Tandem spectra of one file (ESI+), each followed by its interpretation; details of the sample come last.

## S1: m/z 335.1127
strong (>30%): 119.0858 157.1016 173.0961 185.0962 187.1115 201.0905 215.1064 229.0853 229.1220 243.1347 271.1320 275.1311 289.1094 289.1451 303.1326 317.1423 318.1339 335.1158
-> Tentative composition C17H19O7+. Another ion of the same compound would help confirm this. Elutes at 5.2 min.

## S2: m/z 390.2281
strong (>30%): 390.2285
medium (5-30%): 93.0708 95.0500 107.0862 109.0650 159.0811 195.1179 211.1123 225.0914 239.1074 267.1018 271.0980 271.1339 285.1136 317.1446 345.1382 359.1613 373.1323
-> Tentative composition C22H32NO5+. This scan alone may not settle the call. Elutes at 5.1 min.
Fragment ions: 93.0708 = C7H9+ | 95.0500 = C6H7O+ | 107.0862 = C8H11+ | 109.0650 = C7H9O+ | 159.0811 = C11H11O+ | 195.1179 = C15H15+ | 211.1123 = C15H15O+ | 271.1339 = C17H19O3+ | 390.2285 = C22H32NO5+ (precursor)

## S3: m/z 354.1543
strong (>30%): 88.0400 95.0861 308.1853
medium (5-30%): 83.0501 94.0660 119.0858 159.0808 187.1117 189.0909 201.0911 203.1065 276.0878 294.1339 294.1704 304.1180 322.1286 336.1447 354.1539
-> Ion formula C17H24NO7+; adduct and structure open. Elutes at 5.2 min.
Fragment ions: 83.0501 = C5H7O+ | 88.0400 = C3H6NO2+ | 94.0660 = C6H8N+ | 95.0861 = C7H11+ | 119.0858 = C9H11+ | 159.0808 = C11H11O+ | 187.1117 = C13H15O+ | 189.0909 = C12H13O2+ | 201.0911 = C13H13O2+ | 203.1065 = C13H15O2+ | 276.0878 = C14H14NO5+ (C3H10O2 lost) | 294.1339 = C15H20NO5+ (C2H4O2 lost) | 304.1180 = C16H18NO5+ (CH6O2 lost) | 322.1286 = C16H20NO6+ (CH4O lost) | 336.1447 = C17H22NO6+ (H2O lost) | 354.1539 = C17H24NO7+ (precursor)

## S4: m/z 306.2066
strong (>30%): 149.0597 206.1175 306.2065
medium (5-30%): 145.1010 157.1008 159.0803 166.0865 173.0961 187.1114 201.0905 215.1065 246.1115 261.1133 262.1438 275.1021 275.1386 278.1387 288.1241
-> C18H28NO3+; most likely C18H27NO3 as [M+H]+. No structure assigned. Elutes at 5.0 min.
Fragment ions: 145.1010 = C11H13+ | 149.0597 = C9H9O2+ | 157.1008 = C12H13+ | 159.0803 = C11H11O+ | 166.0865 = C9H12NO2+ | 173.0961 = C12H13O+ | 187.1114 = C13H15O+ | 206.1175 = C12H16NO2+ | 262.1438 = C15H20NO3+ (C3H8 lost) | 306.2065 = C18H28NO3+ (precursor)

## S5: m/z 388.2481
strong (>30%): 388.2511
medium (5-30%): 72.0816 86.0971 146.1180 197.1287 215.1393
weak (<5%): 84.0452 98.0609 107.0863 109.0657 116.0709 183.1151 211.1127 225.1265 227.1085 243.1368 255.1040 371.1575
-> Small ions: 146.1180 C7H16NO2+, 116.0709 C5H10NO2+, 109.0657 C7H9O+, 107.0863 C8H11+, 98.0609 C5H8NO+, 86.0971 C5H12N+, 84.0452 C4H6NO+, 72.0816 C4H10N+. Commonly read as 86.0971 (leucine or isoleucine immonium), 84.0452 (glutamate or glutamine fragment), though other structures fit. No formula scored well. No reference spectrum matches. Elutes at 5.1 min.

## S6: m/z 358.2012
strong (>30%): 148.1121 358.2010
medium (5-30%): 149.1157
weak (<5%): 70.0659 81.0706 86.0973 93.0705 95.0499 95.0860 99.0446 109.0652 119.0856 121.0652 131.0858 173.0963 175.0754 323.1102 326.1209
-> Tentative composition C21H28NO4+. Elutes at 5.1 min.
Fragment ions: 70.0659 = C4H8N+ | 81.0706 = C6H9+ | 86.0973 = C5H12N+ | 93.0705 = C7H9+ | 95.0499 = C6H7O+ | 95.0860 = C7H11+ | 99.0446 = C5H7O2+ | 109.0652 = C7H9O+ | 119.0856 = C9H11+ | 121.0652 = C8H9O+ | 131.0858 = C10H11+ | 148.1121 = C10H14N+ | 173.0963 = C12H13O+ | 175.0754 = C11H11O2+ | 358.2010 = C21H28NO4+ (precursor)

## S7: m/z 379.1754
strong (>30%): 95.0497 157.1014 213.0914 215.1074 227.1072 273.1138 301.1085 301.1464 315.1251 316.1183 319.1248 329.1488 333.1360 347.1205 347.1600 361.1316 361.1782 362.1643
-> C20H27O7+; most likely C20H26O7 as [M+H]+. No structure assigned. Elutes at 5.1 min.

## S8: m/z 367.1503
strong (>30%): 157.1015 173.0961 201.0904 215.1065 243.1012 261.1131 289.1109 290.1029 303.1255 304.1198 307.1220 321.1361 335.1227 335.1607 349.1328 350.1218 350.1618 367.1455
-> Tentative composition C17H23N2O7+. Another ion of the same compound would help confirm this. Elutes at 4.9 min.
Fragment ions: 157.1015 = C12H13+ | 173.0961 = C12H13O+ | 215.1065 = C14H15O2+ | 261.1131 = C15H17O4+ | 290.1029 = C15H16NO5+ (C2H7NO2 lost) | 304.1198 = C16H18NO5+ (CH5NO2 lost)

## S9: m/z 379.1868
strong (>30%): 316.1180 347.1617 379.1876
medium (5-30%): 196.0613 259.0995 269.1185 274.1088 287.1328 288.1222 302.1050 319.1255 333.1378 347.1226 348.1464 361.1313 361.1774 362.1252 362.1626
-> Losses from the precursor: H2O to 361.1774, CH5N to 348.1464, CH4O to 347.1617. No formula scored well. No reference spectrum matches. Elutes at 4.9 min.

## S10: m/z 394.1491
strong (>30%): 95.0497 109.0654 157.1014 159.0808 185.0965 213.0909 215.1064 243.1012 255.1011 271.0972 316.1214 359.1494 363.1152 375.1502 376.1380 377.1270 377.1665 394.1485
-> Tentative composition C19H24NO8+. Another ion of the same compound would help confirm this. Elutes at 5.0 min.
Fragment ions: 95.0497 = C6H7O+ | 109.0654 = C7H9O+ | 157.1014 = C12H13+ | 159.0808 = C11H11O+ | 185.0965 = C13H13O+ | 213.0909 = C14H13O2+ | 215.1064 = C14H15O2+ | 271.0972 = C16H15O4+ | 394.1485 = C19H24NO8+ (precursor)

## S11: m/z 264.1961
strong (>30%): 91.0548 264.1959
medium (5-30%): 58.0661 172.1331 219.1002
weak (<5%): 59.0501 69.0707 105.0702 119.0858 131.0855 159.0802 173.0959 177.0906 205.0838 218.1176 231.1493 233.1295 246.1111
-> C16H26NO2+; most likely C16H26NO2 as [M]+. No structure assigned. Likely class: Benzene and substituted derivatives. Elutes at 4.9 min.
Fragment ions: 58.0661 = C3H8N+ | 59.0501 = C3H7O+ | 69.0707 = C5H9+ | 91.0548 = C7H7+ | 105.0702 = C8H9+ | 119.0858 = C9H11+ | 131.0855 = C10H11+ | 172.1331 = C9H18NO2+ (C7H8 lost) | 177.0906 = C11H13O2+ (C5H13N lost) | 264.1959 = C16H26NO2+ (precursor)

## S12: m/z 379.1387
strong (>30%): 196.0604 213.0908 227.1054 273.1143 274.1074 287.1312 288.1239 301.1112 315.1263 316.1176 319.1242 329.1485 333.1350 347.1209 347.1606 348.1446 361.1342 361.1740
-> Losses from the precursor: CH2O2 to 333.1350. No formula scored well. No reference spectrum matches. Elutes at 4.9 min.

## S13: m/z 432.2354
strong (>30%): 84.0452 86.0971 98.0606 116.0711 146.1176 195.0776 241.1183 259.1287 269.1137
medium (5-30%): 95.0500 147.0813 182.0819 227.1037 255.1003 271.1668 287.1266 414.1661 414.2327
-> Small ions: 116.0711 C5H10NO2+, 98.0606 C5H8NO+, 95.0500 C6H7O+, 86.0971 C5H12N+, 84.0452 C4H6NO+. Commonly read as 86.0971 (leucine or isoleucine immonium), 84.0452 (glutamate or glutamine fragment), though other structures fit. No formula scored well. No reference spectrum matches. Elutes at 5.1 min.

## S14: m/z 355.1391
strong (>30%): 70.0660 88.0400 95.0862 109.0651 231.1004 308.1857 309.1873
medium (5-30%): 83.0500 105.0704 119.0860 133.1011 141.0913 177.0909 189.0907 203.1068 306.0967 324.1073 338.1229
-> Small ions: 141.0913 C8H13O2+, 119.0860 C9H11+, 109.0651 C7H9O+, 105.0704 C8H9+, 95.0862 C7H11+, 88.0400 C3H6NO2+, 83.0500 C5H7O+, 70.0660 C4H8N+. Commonly read as 70.0660 (proline immonium), though other structures fit. No formula scored well. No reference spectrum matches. Elutes at 5.1 min.

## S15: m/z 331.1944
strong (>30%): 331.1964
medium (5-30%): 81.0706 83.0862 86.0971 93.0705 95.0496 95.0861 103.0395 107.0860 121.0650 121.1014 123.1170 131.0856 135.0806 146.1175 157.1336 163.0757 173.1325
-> Small ions: 173.1325 C13H17+, 131.0856 C10H11+, 123.1170 C9H15+, 121.0650 C8H9O+, 107.0860 C8H11+, 103.0395 C4H7O3+, 95.0861 C7H11+, 95.0496 C6H7O+, 93.0705 C7H9+, 86.0971 C5H12N+, 83.0862 C6H11+, 81.0706 C6H9+. Commonly read as 86.0971 (leucine or isoleucine immonium), though other structures fit. No formula scored well. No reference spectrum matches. Elutes at 5.0 min.

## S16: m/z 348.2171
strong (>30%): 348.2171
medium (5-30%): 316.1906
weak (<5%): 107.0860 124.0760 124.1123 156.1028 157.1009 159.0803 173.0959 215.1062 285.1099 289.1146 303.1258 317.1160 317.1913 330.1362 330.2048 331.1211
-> C20H30NO4+; most likely C20H29NO4 as [M+H]+. No structure assigned. Elutes at 5.0 min.
Fragment ions: 107.0860 = C8H11+ | 124.0760 = C7H10NO+ | 124.1123 = C8H14N+ | 156.1028 = C8H14NO2+ | 157.1009 = C12H13+ | 159.0803 = C11H11O+ | 173.0959 = C12H13O+ | 316.1906 = C19H26NO3+ (CH4O lost) | 348.2171 = C20H30NO4+ (precursor)

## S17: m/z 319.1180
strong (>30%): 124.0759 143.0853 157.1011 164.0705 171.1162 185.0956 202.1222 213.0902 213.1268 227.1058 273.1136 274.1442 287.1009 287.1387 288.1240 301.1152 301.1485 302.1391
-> Tentative composition C17H19O6+. Possibly formed in the source. Elutes at 5.0 min.

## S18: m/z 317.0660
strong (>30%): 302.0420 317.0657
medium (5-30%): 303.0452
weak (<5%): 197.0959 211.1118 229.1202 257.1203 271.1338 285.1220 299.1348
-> Tentative composition C16H13O7+. Likely class: Flavonoids. Elutes at 5.1 min.
Fragment ions: 302.0420 = C15H10O7+• | 317.0657 = C16H13O7+ (precursor)

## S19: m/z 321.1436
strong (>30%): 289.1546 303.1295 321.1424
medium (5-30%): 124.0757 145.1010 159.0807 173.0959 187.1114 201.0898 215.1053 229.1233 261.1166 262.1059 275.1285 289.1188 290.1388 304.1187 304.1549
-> Losses from the precursor: NH3 to 304.1187, CH4O to 289.1188. No formula scored well. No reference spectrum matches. Elutes at 5.2 min.

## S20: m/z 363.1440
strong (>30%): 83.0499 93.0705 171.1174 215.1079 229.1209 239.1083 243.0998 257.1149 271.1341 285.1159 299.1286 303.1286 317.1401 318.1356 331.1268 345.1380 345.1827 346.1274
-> C19H23O7+; most likely C19H22O7 as [M+H]+. No structure assigned. Elutes at 5.1 min.
Fragment ions: 83.0499 = C5H7O+ | 93.0705 = C7H9+ | 171.1174 = C13H15+ | 215.1079 = C14H15O2+ | 239.1083 = C16H15O2+ | 271.1341 = C17H19O3+ (C2H4O4 lost) | 299.1286 = C18H19O4+ (CH2O2 + H2O lost) | 317.1401 = C18H21O5+ (CH2O2 lost)
Ranked candidates for C19H22O7 [M+H]+: Shinjulactone B, CC1=CC(=O)OC1C1(C)CC2OC(=O)CC3C(C)C(=O)C(O)=C1C23CO 13% | Nagilactone C, CC(C)c1oc(=O)cc2c1C(O)C1OC(=O)C3(C)C(O)C4OC4C2(C)C13 9% | not listed 78%

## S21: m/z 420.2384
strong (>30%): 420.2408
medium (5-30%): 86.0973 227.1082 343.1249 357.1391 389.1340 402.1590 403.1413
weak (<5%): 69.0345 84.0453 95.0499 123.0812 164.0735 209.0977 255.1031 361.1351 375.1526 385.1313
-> Tentative composition C23H34NO6+. Elutes at 5.0 min.
Fragment ions: 69.0345 = C4H5O+ | 84.0453 = C4H6NO+ | 86.0973 = C5H12N+ | 95.0499 = C6H7O+ | 209.0977 = C15H13O+ | 227.1082 = C15H15O2+ | 420.2408 = C23H34NO6+ (precursor)

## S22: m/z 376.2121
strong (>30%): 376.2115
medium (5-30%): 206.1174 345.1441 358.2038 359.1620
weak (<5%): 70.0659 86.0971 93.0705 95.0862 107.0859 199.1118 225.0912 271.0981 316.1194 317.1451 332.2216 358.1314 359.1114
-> Tentative composition C21H30NO5+. Elutes at 4.9 min.
Fragment ions: 70.0659 = C4H8N+ | 86.0971 = C5H12N+ | 93.0705 = C7H9+ | 95.0862 = C7H11+ | 107.0859 = C8H11+ | 199.1118 = C14H15O+ | 206.1174 = C12H16NO2+ | 358.2038 = C21H28NO4+ (H2O lost) | 376.2115 = C21H30NO5+ (precursor)
Ranked candidates for C21H29NO5 [M+H]+: CC12CCC(=O)C=C1CCC1C2CCC2(C)C(O)CC(=NOCC(=O)O)C12 4% | CC12CCC(=O)C=C1CCC1C2CCC2(C)C(=NOOCC(=O)O)CCC12 4% | CC(=O)C1CCC2C3CCC4=CC(=O)CCC4(C)C3CCC12CO[N+](=O)[O-] 4% | not listed 88%

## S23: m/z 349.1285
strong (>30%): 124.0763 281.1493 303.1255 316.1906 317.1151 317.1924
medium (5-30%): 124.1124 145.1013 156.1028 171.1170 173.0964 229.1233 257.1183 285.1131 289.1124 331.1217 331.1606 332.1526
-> Losses from the precursor: CH2O2 + H2O to 285.1131, C6H8O6 to 173.0964. Small ions: 171.1170 C13H15+, 156.1028 C8H14NO2+, 145.1013 C11H13+, 124.1124 C8H14N+, 124.0763 C7H10NO+. No formula scored well. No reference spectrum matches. Elutes at 5.1 min.

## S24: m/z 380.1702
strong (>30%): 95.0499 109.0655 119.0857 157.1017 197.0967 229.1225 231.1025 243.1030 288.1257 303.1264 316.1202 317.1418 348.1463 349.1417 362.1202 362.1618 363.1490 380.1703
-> Ion formula C19H26NO7+; adduct and structure open. Elutes at 5.1 min.
Fragment ions: 95.0499 = C6H7O+ | 109.0655 = C7H9O+ | 119.0857 = C9H11+ | 157.1017 = C12H13+ | 197.0967 = C14H13O+ | 229.1225 = C15H17O2+ | 231.1025 = C14H15O3+ | 243.1030 = C15H15O3+ | 316.1202 = C17H18NO5+ (C2H8O2 lost) | 348.1463 = C18H22NO6+ (CH4O lost) | 362.1618 = C19H24NO6+ (H2O lost) | 380.1703 = C19H26NO7+ (precursor)

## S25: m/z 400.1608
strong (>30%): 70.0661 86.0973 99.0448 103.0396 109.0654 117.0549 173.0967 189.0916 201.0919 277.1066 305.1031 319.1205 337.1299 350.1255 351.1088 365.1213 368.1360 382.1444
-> Tentative composition C18H26NO9+. Elutes at 4.9 min.
Fragment ions: 99.0448 = C5H7O2+ | 103.0396 = C4H7O3+ | 109.0654 = C7H9O+ | 117.0549 = C5H9O3+ | 173.0967 = C12H13O+ | 189.0916 = C12H13O2+ | 201.0919 = C13H13O2+ | 305.1031 = C16H17O6+ (C2H9NO3 lost) | 337.1299 = C17H21O7+ (CH5NO2 lost) | 350.1255 = C17H20NO7+ (CH6O2 lost) | 351.1088 = C17H19O8+ (CH7NO lost) | 368.1360 = C17H22NO8+ (CH4O lost)

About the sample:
Listed for the study as a whole: Synechococcus, environmental samples
Mass spectrometer: Q Exactive
Method: Pos mode, MS2
Study: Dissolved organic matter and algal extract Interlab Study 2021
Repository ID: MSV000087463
